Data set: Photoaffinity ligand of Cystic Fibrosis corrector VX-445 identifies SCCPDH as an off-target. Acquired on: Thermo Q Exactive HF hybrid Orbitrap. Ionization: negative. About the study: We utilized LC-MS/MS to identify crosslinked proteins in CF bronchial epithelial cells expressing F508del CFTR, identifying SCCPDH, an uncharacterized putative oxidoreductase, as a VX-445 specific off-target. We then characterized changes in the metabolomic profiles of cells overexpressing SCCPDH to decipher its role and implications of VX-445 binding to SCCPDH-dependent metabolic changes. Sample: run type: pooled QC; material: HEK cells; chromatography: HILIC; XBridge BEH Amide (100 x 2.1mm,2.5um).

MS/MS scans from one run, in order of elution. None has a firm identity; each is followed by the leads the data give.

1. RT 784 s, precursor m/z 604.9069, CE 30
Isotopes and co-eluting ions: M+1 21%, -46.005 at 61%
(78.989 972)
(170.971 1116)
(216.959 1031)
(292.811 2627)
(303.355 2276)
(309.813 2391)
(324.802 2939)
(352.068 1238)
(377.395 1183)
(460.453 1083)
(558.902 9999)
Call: Reads as inorganic or metal-containing ion. Estimated probability 0.80.

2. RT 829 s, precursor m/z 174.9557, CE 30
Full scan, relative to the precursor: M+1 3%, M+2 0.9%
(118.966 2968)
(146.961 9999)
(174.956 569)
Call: Likely calcium adduct ion: CaC3H3O6-. This scan alone may not settle the call. Estimated probability 0.87.

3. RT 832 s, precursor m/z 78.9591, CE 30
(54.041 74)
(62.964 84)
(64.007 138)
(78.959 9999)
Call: Tentative composition CClO2-.

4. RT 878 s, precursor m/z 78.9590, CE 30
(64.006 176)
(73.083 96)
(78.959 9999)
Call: Tentative composition CClO2-. This scan alone may not settle the call.

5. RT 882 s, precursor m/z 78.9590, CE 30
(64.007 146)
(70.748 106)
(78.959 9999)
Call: Tentative composition CClO2-. This scan alone may not settle the call.

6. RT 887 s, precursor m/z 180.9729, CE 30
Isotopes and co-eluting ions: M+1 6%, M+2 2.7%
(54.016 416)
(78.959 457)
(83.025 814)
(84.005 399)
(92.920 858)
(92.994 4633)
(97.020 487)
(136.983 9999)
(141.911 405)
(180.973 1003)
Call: Reads as inorganic or metal-containing ion. Estimated probability 0.80.

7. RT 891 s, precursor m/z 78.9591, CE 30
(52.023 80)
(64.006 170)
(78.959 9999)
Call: Tentative composition CClO2-. This scan alone may not settle the call.

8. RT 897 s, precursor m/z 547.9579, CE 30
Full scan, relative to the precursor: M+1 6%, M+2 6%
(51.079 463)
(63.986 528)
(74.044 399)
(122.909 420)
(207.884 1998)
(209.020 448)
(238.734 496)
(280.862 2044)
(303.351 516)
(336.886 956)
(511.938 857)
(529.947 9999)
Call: Reads as inorganic or metal-containing ion. Estimated probability 0.80.

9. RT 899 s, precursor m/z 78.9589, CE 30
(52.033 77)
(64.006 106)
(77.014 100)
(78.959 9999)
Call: Tentative composition CClO2-. This scan alone may not settle the call.

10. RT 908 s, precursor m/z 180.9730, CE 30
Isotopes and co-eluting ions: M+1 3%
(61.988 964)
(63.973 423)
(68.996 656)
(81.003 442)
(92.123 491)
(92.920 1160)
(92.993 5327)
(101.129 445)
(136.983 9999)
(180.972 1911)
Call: Reads as inorganic or metal-containing ion. Estimated probability 0.80.

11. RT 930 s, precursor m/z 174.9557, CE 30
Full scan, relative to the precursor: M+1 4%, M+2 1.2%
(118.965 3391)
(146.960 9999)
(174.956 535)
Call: Reads as inorganic or metal-containing ion. Estimated probability 0.65.

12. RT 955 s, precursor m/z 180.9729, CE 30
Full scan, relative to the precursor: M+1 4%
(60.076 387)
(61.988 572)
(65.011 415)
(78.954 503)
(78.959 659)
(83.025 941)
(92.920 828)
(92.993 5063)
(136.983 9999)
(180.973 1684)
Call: Reads as inorganic or metal-containing ion. Estimated probability 0.80.

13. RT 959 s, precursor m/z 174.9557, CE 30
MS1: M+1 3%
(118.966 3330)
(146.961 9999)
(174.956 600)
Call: Likely calcium adduct ion: CaC3H3O6-. This scan alone may not settle the call. Estimated probability 0.87.

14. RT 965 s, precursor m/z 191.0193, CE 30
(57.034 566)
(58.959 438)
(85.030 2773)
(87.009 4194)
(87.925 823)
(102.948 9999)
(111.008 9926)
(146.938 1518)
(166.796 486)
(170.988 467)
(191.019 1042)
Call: [M-H]- of C6H8O7, probably Citric acid, O=C(O)CC(O)(CC(=O)O)C(=O)O. Likely class: Carboxylic acids and derivatives. Estimated probability 0.82. The spectrum may be mixed.
Possible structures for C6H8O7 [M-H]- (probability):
- Citric acid, O=C(O)CC(O)(CC(=O)O)C(=O)O, p=82%
- something else, p=18%
Fragment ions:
- m/z 191.019 precursor
- m/z 111.008 C5H3O3- (CH4O4 lost)
- m/z 87.009 C3H3O3-
- m/z 85.030 C4H5O2-
- m/z 57.034 C3H5O-

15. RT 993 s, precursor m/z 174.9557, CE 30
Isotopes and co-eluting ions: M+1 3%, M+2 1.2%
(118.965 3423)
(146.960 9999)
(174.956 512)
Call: Reads as inorganic or metal-containing ion. This scan alone may not settle the call. Estimated probability 0.78.

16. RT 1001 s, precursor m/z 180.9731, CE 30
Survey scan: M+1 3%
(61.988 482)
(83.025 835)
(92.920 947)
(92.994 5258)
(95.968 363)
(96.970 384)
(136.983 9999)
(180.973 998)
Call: Reads as inorganic or metal-containing ion. Estimated probability 0.80.
